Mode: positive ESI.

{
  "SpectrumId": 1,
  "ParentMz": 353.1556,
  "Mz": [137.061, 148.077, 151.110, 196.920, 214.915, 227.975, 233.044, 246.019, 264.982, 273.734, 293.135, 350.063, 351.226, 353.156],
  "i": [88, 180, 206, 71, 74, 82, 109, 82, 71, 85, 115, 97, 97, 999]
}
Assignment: Best ion formula, uncertain: C16H26NaO7+. This scan alone may not settle the call. It comes off at 4.2 min.

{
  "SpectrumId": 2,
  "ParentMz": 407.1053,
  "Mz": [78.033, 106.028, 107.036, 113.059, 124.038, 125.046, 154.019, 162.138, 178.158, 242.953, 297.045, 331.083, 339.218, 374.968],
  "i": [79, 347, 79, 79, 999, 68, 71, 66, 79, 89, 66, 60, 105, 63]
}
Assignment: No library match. No formula scored well. It comes off at 4.2 min.

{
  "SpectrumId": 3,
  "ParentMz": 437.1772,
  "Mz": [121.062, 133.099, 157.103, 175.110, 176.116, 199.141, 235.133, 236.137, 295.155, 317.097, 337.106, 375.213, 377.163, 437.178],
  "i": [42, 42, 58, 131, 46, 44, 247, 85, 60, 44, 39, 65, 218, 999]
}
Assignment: Ion formula C20H30NaO9+; adduct and structure open. This scan alone may not settle the call. It comes off at 4.2 min.

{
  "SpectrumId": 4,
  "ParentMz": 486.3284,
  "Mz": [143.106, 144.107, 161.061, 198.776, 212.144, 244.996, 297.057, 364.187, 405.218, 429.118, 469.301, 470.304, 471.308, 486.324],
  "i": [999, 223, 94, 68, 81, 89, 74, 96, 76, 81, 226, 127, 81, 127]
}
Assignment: Best ion formula, uncertain: C22H48NO10+. Another ion of the same compound would help confirm this. Estimated probability 0.61. It comes off at 4.2 min.
Annotated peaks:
143.106 = C8H15O2+
212.144 = C15H18N+
469.301 = C22H45O10+ loss of NH3
486.324 = C22H48NO10+ (precursor)

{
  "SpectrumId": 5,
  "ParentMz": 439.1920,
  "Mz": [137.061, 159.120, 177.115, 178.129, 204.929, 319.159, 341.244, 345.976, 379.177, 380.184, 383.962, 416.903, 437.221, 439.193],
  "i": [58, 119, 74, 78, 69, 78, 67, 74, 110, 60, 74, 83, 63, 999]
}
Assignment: Best ion formula, uncertain: C20H32NaO9+. This scan alone may not settle the call. It comes off at 4.3 min.

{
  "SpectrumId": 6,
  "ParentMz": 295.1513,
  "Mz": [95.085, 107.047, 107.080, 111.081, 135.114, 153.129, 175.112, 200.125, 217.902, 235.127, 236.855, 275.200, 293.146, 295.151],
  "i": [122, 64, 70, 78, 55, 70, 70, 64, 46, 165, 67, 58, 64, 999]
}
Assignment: Best ion formula, uncertain: C14H24NaO5+. This scan alone may not settle the call. It comes off at 4.3 min.

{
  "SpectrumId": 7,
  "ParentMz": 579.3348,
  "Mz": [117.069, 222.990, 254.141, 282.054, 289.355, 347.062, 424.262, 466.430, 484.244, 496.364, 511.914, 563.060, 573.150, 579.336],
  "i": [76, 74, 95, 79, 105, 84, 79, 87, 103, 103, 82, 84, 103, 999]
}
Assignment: Ion formula C26H52NaO12+; adduct and structure open. Another ion of the same compound would help confirm this. It comes off at 4.3 min.

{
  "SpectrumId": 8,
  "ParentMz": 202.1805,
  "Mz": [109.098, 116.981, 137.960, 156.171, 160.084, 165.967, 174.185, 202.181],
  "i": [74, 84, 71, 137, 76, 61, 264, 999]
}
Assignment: Ion formula C11H24NO2+; adduct and structure open. It comes off at 4.4 min.

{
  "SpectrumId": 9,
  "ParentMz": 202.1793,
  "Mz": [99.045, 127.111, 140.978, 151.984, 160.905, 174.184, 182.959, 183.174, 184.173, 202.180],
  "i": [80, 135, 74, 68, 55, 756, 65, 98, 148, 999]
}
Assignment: Best ion formula, uncertain: C11H24NO2+. It comes off at 4.4 min.

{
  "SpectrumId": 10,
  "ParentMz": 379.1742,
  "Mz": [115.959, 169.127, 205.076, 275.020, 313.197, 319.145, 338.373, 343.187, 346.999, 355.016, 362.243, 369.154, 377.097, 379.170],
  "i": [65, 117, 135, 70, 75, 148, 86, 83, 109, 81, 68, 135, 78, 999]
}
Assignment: Best ion formula, uncertain: C18H28NaO7+. This scan alone may not settle the call. It comes off at 4.5 min.

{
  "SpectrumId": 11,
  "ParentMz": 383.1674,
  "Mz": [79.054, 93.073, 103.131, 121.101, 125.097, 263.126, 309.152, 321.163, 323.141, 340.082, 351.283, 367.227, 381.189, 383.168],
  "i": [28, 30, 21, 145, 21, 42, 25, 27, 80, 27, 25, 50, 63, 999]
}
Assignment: Best ion formula, uncertain: C17H28NaO8+. This scan alone may not settle the call. It comes off at 4.6 min.

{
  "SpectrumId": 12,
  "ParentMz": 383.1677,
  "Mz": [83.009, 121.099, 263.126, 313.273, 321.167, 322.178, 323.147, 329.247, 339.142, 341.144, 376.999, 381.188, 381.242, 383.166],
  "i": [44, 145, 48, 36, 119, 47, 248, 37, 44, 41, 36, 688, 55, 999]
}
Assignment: Best ion formula, uncertain: C17H28NaO8+. This scan alone may not settle the call. It comes off at 4.6 min.

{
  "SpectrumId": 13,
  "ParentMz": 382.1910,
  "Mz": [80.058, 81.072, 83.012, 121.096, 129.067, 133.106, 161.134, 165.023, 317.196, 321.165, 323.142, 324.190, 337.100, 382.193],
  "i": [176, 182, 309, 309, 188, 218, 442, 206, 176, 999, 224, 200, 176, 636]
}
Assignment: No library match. No formula scored well. By mass alone: 121.096 C4H13N2O2+, 83.012 C4H3O2+. It comes off at 4.7 min.

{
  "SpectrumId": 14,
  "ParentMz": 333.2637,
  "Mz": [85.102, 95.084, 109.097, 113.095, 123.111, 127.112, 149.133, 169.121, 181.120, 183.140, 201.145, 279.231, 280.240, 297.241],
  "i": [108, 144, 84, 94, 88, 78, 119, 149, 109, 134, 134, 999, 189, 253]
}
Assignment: Ion C18H37O5+, likely [M+H]+ of C18H36O5; structure open. Estimated probability 0.81. It comes off at 4.8 min.
Annotated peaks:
113.095 = C7H13O+
127.112 = C8H15O+
149.133 = C11H17+ loss of C7H20O5
169.121 = C10H17O2+ loss of C8H20O3
279.231 = C18H31O2+ loss of 3 H2O
297.241 = C18H33O3+ loss of 2 H2O
Structure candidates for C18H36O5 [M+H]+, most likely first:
9% Isophloionolic acid, O=C(O)CCCCCCCC(O)C(O)CCCCCCCCO
4% 9,10,13-trihydroxystearic acid, CCCCCC(O)CCC(O)C(O)CCCCCCCC(=O)O
4% 9,10,12-trihydroxyoctadecanoic acid, CCCCCCC(O)CC(O)C(O)CCCCCCCC(=O)O
83% something else

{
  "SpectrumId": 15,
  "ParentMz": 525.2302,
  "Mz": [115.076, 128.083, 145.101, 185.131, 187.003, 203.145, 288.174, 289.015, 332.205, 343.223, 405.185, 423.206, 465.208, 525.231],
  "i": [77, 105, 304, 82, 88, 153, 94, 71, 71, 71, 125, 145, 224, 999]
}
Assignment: Best ion formula, uncertain: C24H38NaO11+. This scan alone may not settle the call. It comes off at 4.8 min.

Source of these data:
Sample origin: Homo sapiens
Mass spectrometer: maXis impact HD
Preparation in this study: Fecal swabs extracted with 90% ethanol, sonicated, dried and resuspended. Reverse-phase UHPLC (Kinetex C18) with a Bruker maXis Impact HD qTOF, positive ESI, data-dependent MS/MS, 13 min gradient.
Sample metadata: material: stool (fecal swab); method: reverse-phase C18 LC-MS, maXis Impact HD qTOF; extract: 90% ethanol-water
Title: American Gut Phase 1 - Metabolomics
